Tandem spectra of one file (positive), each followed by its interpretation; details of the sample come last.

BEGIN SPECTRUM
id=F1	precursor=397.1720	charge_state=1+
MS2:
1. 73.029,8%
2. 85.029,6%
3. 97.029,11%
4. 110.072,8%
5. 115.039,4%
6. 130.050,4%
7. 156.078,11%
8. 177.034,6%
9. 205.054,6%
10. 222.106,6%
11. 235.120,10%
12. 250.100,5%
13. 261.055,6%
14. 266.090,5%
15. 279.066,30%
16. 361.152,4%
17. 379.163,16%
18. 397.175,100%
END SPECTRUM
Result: Neutral losses: H2O to 379.163, 2 H2O to 361.152, C6H10O5 to 235.120. Fragments with one fitting formula: 156.078 C6H10N3O2+, 130.050 C5H8NO3+, 115.039 C5H7O3+, 110.072 C5H8N3+, 97.029 C5H5O2+, 85.029 C4H5O2+, 73.029 C3H5O2+. Candidate ion formulas, none certain: C17H25N4O7+ (score 0.22, explains 72%). Retention 3.1 min.

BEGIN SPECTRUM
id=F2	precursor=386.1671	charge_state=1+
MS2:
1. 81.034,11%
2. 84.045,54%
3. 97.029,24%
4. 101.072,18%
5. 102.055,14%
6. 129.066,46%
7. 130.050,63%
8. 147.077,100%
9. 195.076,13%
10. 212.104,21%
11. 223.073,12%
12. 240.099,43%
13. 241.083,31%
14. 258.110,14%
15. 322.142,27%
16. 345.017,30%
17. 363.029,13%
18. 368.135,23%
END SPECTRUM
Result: C15H24N5O7+; most likely C15H23N5O7 as [M+H]+. No structure assigned. Confidence 0.84. Retention 3.3 min.
Annotated peaks: 368.135 C15H20N4O7+•; 258.110 C10H16N3O5+ loss of C5H8N2O2; 241.083 C10H13N2O5+ loss of C5H11N3O2; 240.099 C10H14N3O4+ loss of C5H10N2O3; 212.104 C9H14N3O3+ loss of C6H10N2O4; 195.076 C7H9N5O2+•; 147.077 C5H11N2O3+; 130.050 C5H8NO3+; 129.066 C5H9N2O2+; 102.055 C4H8NO2+; 101.072 C4H9N2O+; 97.029 C5H5O2+; 84.045 C4H6NO+; 81.034 C5H5O+

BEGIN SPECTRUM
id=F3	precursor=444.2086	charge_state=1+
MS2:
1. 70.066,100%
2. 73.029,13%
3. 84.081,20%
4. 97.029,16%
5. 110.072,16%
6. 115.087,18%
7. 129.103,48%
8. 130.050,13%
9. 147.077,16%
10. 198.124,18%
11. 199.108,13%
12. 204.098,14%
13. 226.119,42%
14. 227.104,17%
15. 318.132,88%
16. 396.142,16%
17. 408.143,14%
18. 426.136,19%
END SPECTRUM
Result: Fragments with one fitting formula: 147.077 C5H11N2O3+, 130.050 C5H8NO3+, 129.103 C6H13N2O+, 115.087 C5H11N2O+, 110.072 C5H8N3+, 97.029 C5H5O2+, 84.081 C5H10N+, 73.029 C3H5O2+, 70.066 C4H8N+. Candidate ion formulas, none certain: C18H30N5O8+ (score 0.09, explains 87%). Retention 3.1 min.

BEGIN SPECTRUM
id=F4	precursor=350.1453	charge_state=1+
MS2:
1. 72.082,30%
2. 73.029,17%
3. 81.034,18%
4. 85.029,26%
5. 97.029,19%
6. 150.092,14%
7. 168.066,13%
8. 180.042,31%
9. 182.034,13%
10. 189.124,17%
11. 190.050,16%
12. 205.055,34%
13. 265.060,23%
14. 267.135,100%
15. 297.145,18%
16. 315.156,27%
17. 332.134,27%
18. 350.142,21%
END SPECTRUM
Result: Fragments with one fitting formula: 97.029 C5H5O2+, 85.029 C4H5O2+, 81.034 C5H5O+, 73.029 C3H5O2+, 72.082 C4H10N+. Retention 3.3 min.

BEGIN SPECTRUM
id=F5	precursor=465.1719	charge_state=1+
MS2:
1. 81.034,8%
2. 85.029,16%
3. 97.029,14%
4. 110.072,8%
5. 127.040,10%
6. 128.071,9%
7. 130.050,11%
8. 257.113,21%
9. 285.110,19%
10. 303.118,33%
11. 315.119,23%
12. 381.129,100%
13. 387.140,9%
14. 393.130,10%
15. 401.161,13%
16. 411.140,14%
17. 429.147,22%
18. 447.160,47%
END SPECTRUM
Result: Neutral losses: C6H12O6 to 285.110. Fragments with one fitting formula: 130.050 C5H8NO3+, 128.071 C6H10NO2+, 127.040 C6H7O3+, 110.072 C5H8N3+, 97.029 C5H5O2+, 85.029 C4H5O2+, 81.034 C5H5O+. Retention 3.3 min.

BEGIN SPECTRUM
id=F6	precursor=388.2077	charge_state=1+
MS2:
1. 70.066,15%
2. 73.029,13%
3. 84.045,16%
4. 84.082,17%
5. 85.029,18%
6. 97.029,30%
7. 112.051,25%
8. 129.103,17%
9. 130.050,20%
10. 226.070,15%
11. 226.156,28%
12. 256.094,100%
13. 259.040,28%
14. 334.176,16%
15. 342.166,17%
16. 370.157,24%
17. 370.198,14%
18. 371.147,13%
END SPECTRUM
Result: C17H30N3O7+; most likely C17H29N3O7 as [M+H]+. No structure assigned. Confidence 0.84. Retention 3.1 min.
Annotated peaks: 370.198 C17H28N3O6+ loss of H2O; 256.094 C10H14N3O5+ loss of C7H16O2; 226.156 C11H20N3O2+ loss of C6H10O5; 130.050 C5H8NO3+; 129.103 C6H13N2O+; 112.051 C4H6N3O+; 97.029 C5H5O2+; 85.029 C4H5O2+; 84.082 C5H10N+; 84.045 C4H6NO+; 73.029 C3H5O2+; 70.066 C4H8N+

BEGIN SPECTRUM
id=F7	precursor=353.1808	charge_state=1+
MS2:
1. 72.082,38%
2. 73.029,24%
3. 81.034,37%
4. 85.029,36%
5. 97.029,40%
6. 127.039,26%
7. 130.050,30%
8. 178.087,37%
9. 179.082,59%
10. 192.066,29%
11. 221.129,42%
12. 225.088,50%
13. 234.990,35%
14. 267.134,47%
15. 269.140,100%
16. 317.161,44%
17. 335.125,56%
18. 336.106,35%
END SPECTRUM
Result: Neutral losses: 2 H2O to 317.161. Fragments with one fitting formula: 130.050 C5H8NO3+, 127.039 C6H7O3+, 97.029 C5H5O2+, 85.029 C4H5O2+, 81.034 C5H5O+, 73.029 C3H5O2+, 72.082 C4H10N+. Retention 3.1 min.

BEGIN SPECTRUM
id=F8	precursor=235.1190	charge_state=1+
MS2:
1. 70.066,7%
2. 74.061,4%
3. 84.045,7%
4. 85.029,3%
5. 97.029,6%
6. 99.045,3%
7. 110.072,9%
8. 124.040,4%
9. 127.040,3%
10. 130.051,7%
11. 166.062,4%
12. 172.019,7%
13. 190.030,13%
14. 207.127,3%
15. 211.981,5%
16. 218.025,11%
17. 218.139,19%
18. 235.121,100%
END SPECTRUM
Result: Ion formula probably C11H15N4O2+. This spectrum alone may not be enough to confirm it. Retention 3.0 min.

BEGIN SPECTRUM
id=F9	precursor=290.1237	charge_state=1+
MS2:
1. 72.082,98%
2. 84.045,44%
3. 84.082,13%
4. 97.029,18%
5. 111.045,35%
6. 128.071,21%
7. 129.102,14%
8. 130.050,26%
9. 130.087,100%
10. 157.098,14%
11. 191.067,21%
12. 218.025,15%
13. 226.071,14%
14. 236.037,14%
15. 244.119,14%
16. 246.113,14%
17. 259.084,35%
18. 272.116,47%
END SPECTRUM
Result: Neutral losses: H2O to 272.116, CH2O2 to 244.119, C6H10O5 to 128.071. Fragments with one fitting formula: 157.098 C7H13N2O2+, 130.087 C6H12NO2+, 130.050 C5H8NO3+, 129.102 C6H13N2O+, 128.071 C6H10NO2+, 111.045 C6H7O2+, 97.029 C5H5O2+, 84.082 C5H10N+, 84.045 C4H6NO+, 72.082 C4H10N+. Retention 3.0 min.

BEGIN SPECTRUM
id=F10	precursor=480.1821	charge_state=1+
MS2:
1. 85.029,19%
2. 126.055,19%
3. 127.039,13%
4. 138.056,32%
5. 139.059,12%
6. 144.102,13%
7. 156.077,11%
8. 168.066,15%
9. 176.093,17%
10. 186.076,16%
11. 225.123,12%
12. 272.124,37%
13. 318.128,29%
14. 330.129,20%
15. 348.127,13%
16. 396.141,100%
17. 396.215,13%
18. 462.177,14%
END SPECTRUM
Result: Ion formula probably C18H30N3O12+. Confidence 0.74. Retention 3.3 min.
Annotated peaks: 396.141 C17H22N3O8+ loss of CH8O4; 348.127 C9H22N3O11+ loss of C9H8O; 272.124 C11H18N3O5+; 186.076 C8H12NO4+; 176.093 C7H14NO4+; 168.066 C8H10NO3+; 156.077 C6H10N3O2+; 144.102 C7H14NO2+; 138.056 C7H8NO2+; 127.039 C6H7O3+; 126.055 C6H8NO2+; 85.029 C4H5O2+

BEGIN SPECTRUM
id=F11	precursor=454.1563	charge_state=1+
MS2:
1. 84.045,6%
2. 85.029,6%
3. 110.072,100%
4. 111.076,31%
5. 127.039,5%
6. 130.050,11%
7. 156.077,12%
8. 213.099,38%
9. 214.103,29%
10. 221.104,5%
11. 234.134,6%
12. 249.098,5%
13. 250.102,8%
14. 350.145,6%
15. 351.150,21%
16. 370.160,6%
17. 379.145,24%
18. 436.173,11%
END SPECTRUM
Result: Ion formula probably C17H28NO13+. Another ion of the same compound would help confirm this. Retention 3.2 min.

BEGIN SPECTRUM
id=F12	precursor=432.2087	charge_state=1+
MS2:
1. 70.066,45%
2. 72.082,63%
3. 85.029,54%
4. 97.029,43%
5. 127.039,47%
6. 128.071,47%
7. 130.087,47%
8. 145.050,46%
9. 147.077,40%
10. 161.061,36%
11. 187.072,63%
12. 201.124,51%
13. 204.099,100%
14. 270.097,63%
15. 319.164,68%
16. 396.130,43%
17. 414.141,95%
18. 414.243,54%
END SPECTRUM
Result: Fragments with one fitting formula: 147.077 C5H11N2O3+, 130.087 C6H12NO2+, 128.071 C6H10NO2+, 127.039 C6H7O3+, 97.029 C5H5O2+, 85.029 C4H5O2+, 72.082 C4H10N+, 70.066 C4H8N+. Retention 3.2 min.

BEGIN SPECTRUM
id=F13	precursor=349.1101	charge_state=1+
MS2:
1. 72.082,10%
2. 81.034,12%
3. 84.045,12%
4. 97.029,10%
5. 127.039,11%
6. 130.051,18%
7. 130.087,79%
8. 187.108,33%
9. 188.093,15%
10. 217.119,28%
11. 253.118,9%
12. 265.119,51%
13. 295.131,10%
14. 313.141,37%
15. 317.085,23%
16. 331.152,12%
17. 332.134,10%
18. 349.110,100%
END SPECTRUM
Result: Neutral losses: CH4O to 317.085. Fragments with one fitting formula: 130.087 C6H12NO2+, 130.051 C5H8NO3+, 127.039 C6H7O3+, 97.029 C5H5O2+, 84.045 C4H6NO+, 81.034 C5H5O+, 72.082 C4H10N+. Retention 3.0 min.

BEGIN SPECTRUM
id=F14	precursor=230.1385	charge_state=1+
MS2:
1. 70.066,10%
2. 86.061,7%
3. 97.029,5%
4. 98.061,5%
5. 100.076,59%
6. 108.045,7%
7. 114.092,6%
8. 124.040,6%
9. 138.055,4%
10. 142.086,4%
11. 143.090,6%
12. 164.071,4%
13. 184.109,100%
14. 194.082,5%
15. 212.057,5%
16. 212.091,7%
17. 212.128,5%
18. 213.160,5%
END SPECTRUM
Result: The ion is C11H20NO4+. Retention 3.3 min.

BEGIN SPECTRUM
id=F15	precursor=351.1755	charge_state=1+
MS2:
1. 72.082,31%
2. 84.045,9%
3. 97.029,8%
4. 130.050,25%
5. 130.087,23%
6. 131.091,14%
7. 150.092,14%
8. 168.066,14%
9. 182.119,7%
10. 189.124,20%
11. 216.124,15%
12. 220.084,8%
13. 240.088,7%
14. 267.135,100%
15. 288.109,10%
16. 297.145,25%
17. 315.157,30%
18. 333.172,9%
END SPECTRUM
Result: C14H27N2O8+; most likely C14H26N2O8 as [M+H]+. No structure assigned. Confidence 0.85. Retention 3.0 min.
Annotated peaks: 315.157 C14H23N2O6+ loss of 2 H2O; 297.145 C14H21N2O5+ loss of 3 H2O; 288.109 C12H18NO7+ loss of C2H9NO; 267.135 C13H19N2O4+ loss of CH8O4; 240.088 C11H14NO5+ loss of C3H13NO3; 216.124 C10H18NO4+ loss of C4H9NO4; 189.124 C8H17N2O3+ loss of C6H10O5; 182.119 C10H16NO2+ loss of C4H11NO6; 168.066 C8H10NO3+ loss of C6H17NO5; 150.092 C9H12NO+; 130.087 C6H12NO2+; 130.050 C5H8NO3+; 97.029 C5H5O2+; 84.045 C4H6NO+; 72.082 C4H10N+

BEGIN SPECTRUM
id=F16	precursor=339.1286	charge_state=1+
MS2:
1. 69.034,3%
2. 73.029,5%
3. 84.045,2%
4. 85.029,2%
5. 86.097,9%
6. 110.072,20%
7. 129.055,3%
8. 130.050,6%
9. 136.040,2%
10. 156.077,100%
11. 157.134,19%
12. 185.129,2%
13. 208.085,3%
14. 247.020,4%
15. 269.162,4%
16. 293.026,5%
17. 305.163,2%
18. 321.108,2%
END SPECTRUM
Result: Fragments with one fitting formula: 157.134 C8H17N2O+, 156.077 C6H10N3O2+, 130.050 C5H8NO3+, 110.072 C5H8N3+, 86.097 C5H12N+. Retention 3.0 min.

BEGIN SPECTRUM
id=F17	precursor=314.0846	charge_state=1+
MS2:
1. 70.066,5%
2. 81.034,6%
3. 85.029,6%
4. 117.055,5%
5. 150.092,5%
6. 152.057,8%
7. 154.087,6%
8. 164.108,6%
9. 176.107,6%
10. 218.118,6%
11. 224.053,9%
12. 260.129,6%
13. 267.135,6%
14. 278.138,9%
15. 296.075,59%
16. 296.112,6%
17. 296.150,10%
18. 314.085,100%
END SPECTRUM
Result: Ion formula probably C11H17NNaO8+. Another ion of the same compound would help confirm this. Confidence 0.86. Retention 3.3 min.
Annotated peaks: 314.085 C11H17NNaO8+ precursor; 296.075 C11H15NNaO7+ loss of H2O; 224.053 C8H11NNaO5+ loss of C3H6O3; 154.087 C8H12NO2+ loss of C3H5NaO6; 152.057 C4H10NO5+ loss of C7H7NaO3; 150.092 C9H12NO+ loss of C2H5NaO7; 117.055 C5H9O3+ loss of C6H8NNaO5; 85.029 C4H5O2+; 81.034 C5H5O+; 70.066 C4H8N+

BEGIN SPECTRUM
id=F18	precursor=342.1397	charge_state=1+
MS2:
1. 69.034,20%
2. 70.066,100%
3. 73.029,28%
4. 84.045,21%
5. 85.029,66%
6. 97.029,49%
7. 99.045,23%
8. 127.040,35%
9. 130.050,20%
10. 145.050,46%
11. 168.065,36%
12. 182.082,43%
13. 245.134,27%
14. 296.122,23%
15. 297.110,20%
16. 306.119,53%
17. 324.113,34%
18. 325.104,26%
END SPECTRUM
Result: Ion formula probably C12H24NO10+. Confidence 0.52. Retention 3.2 min.
Annotated peaks: 306.119 C12H20NO8+ loss of 2 H2O; 182.082 C9H12NO3+ loss of C3H12O7; 168.065 C8H10NO3+ loss of C4H14O7; 145.050 C6H9O4+ loss of C6H15NO6; 130.050 C5H8NO3+; 127.040 C6H7O3+; 99.045 C5H7O2+; 97.029 C5H5O2+; 85.029 C4H5O2+; 84.045 C4H6NO+; 73.029 C3H5O2+; 70.066 C4H8N+; 69.034 C4H5O+

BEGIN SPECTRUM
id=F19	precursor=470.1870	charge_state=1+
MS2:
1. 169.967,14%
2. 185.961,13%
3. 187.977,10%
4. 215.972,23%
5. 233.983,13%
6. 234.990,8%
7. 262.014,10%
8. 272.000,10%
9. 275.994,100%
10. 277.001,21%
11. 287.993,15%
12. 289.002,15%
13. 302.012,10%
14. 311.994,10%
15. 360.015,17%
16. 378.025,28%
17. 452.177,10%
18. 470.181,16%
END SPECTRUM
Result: No confident match or formula. Retention 3.2 min.

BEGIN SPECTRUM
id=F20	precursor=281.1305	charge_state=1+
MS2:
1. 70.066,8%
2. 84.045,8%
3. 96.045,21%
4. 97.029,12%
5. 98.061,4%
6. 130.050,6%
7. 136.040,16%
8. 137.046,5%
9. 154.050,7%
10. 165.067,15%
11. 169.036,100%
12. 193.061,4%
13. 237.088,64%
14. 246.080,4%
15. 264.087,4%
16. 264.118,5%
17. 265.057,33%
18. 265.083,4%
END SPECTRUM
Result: Fragments with one fitting formula: 97.029 C5H5O2+, 96.045 C5H6NO+, 84.045 C4H6NO+, 70.066 C4H8N+. Retention 3.1 min.

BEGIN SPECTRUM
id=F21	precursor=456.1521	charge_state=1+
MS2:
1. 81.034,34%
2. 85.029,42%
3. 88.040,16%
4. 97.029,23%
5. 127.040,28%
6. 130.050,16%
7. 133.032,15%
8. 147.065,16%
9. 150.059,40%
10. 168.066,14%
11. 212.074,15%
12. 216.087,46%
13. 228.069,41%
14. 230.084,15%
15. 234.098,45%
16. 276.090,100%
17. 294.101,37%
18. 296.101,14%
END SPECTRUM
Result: Neutral losses: C6H10O5 to 294.101, C6H12O6 to 276.090. Fragments with one fitting formula: 168.066 C8H10NO3+, 130.050 C5H8NO3+, 127.040 C6H7O3+, 97.029 C5H5O2+, 88.040 C3H6NO2+, 85.029 C4H5O2+, 81.034 C5H5O+. Retention 3.0 min.

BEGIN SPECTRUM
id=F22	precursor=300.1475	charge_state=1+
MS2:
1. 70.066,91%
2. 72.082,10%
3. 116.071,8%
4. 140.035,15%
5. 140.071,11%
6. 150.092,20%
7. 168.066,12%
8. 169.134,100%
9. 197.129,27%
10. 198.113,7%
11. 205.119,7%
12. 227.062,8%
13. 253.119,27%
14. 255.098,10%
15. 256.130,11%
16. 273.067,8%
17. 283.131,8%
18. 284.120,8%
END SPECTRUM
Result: Fragments with one fitting formula: 169.134 C9H17N2O+, 150.092 C9H12NO+, 140.071 C7H10NO2+, 116.071 C5H10NO2+, 72.082 C4H10N+, 70.066 C4H8N+. Candidate ion formulas, none certain: C14H23ClN3O2+ (score 0.15, explains 52%). Retention 3.1 min.

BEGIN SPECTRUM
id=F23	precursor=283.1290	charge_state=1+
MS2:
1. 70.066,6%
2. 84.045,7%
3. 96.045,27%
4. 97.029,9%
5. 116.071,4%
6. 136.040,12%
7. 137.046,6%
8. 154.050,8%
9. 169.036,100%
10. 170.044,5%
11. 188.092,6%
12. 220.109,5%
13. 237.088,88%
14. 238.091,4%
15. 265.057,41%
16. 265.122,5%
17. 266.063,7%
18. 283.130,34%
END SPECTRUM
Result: Ion formula probably C13H19N2O5+. Another ion of the same compound would help confirm this. Retention 3.0 min.

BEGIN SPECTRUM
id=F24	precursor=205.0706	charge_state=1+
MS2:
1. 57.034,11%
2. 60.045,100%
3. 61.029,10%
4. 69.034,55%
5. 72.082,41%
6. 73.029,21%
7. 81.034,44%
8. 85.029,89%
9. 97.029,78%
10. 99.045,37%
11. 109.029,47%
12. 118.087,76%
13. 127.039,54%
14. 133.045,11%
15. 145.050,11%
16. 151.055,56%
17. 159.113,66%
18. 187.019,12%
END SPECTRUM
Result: The ion is C8H13O6+. Confidence 1.00. Retention 3.2 min.
Annotated peaks: 145.050 C6H9O4+ loss of C2H4O2; 127.039 C6H7O3+ loss of C2H6O3; 109.029 C6H5O2+ loss of C2H8O4; 99.045 C5H7O2+ loss of C3H6O4; 97.029 C5H5O2+ loss of C3H8O4; 85.029 C4H5O2+ loss of C4H8O4; 81.034 C5H5O+ loss of C3H8O5; 73.029 C3H5O2+ loss of C5H8O4; 69.034 C4H5O+ loss of C4H8O5; 61.029 C2H5O2+ loss of C6H8O4; 57.034 C3H5O+ loss of C5H8O5

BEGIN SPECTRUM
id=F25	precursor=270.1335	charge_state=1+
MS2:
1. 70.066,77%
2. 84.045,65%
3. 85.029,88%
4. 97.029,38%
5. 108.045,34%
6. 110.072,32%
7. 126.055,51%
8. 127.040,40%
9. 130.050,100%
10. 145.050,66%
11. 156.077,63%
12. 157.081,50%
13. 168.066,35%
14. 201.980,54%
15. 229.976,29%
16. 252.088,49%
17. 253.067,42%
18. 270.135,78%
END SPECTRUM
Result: Ion formula probably C13H20NO5+. This spectrum alone may not be enough to confirm it. Confidence 0.77. Retention 3.0 min.
Annotated peaks: 270.135 C13H20NO5+ precursor; 168.066 C8H10NO3+ loss of C5H10O2; 145.050 C6H9O4+ loss of C7H11NO; 130.050 C5H8NO3+ loss of C8H12O2; 127.040 C6H7O3+ loss of C7H13NO2; 126.055 C6H8NO2+ loss of C7H12O3; 108.045 C6H6NO+ loss of C7H14O4; 97.029 C5H5O2+ loss of C8H15NO3; 85.029 C4H5O2+ loss of C9H15NO3; 84.045 C4H6NO+ loss of C9H14O4; 70.066 C4H8N+

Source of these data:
Source given for the study: cereal vinegar sediment (food)
Instrument: Q Exactive HF-X
Method: positive mode, HSS T3, Q Exactive HF-X
Material: cereal vinegar sediment
Extract: 80% methanol
Project: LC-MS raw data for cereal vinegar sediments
